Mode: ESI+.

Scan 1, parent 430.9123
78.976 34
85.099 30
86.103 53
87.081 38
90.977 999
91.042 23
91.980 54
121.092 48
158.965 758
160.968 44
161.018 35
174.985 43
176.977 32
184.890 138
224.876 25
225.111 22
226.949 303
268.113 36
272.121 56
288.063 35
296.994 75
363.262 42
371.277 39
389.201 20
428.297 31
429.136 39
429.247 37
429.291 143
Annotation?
Reads as salt cluster ion (C6H6O12Na7+). Confidence 0.84. RT = 414 s

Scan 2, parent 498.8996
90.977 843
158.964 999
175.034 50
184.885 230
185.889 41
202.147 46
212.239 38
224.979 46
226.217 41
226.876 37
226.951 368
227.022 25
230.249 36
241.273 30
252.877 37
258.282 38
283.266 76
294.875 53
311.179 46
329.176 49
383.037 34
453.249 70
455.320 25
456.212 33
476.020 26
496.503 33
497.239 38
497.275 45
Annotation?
Reads as salt cluster ion (C7H3O10F6Na6+). Confidence 0.96. RT = 414 s

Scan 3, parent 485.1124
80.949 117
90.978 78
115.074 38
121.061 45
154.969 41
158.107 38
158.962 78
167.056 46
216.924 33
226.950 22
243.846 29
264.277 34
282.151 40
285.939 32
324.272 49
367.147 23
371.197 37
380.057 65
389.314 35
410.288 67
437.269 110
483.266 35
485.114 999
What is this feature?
Composition C23H21F3N2NaO3S+; not identified further. This ion alone may not settle the call. RT = 410 s

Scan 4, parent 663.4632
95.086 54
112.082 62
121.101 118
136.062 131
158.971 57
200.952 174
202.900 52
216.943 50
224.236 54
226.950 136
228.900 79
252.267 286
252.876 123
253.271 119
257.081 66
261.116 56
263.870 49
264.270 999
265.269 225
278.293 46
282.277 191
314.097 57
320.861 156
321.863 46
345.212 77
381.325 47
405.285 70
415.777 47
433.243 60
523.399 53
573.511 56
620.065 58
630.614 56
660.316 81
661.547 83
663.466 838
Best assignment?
Fragments with one fitting formula: 121.101 C9H13+, 95.086 C7H11+. No formula scored well. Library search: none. RT = 411 s

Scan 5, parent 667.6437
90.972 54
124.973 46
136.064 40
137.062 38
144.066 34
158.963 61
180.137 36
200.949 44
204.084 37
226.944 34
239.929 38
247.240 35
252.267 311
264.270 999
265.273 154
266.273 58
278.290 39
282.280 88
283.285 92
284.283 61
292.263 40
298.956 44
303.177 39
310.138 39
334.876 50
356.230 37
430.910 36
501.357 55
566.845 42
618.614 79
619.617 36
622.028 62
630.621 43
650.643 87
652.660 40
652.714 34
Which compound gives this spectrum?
Tentatively the lipid Cer 42:1;O3 (C42H83NO4, [M+H]+). The selected precursor is its M+1 isotope peak. Confidence 0.59. RT = 408 s

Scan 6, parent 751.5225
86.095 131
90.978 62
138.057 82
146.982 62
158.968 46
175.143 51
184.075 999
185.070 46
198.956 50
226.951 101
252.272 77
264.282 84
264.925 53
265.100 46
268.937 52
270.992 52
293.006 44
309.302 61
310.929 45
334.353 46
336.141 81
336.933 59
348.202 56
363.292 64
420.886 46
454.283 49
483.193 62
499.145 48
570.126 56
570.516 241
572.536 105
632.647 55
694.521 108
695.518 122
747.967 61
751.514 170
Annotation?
Ion formula probably C38H76N2O10P+. RT = 411 s

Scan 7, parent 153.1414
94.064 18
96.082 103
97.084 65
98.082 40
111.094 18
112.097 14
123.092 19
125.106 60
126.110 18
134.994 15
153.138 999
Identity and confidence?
Mass differences fit C3H6 to 111.094. No formula scored well. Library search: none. RT = 407 s

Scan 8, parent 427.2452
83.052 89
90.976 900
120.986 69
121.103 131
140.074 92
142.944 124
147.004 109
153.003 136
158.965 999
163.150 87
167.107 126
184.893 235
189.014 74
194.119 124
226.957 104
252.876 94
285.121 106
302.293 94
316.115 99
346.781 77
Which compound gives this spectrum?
Ion formula probably C24H36NaO5+. A better scan would help confirm this. Some main peaks are unassigned, so the spectrum may be mixed. RT = 414 s

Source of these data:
Species: Cutibacterium acnes
Acquired on: maXis
Sample: material: bacterial culture; medium: fecal culture medium with bile salts; method: polar C18 reverse phase, positive ESI, maXis Q-ToF; time: 72 h anaerobic incubation; extract: methanol; strain: Propionibacterium acnes HL002PA3
Project: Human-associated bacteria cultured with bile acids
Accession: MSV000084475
